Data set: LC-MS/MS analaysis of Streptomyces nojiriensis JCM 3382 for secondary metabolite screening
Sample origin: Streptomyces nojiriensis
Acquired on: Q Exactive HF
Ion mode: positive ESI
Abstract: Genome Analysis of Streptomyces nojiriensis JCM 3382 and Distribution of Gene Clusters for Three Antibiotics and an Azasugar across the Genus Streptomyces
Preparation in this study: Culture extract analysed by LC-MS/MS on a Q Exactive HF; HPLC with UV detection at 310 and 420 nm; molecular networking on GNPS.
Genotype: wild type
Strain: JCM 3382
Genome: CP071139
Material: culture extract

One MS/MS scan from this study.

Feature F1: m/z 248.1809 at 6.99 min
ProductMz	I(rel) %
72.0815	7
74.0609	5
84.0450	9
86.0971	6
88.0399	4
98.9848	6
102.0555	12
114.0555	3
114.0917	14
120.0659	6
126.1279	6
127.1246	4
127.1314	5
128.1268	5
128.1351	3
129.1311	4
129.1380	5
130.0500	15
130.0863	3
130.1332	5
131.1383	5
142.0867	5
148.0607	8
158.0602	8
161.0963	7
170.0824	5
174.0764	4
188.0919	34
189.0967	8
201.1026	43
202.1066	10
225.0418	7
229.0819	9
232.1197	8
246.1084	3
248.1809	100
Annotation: Low-mass fragments fit 126.1279 C8H16N+, 114.0917 C6H12NO+, 86.0971 C5H12N+, 72.0815 C4H10N+.
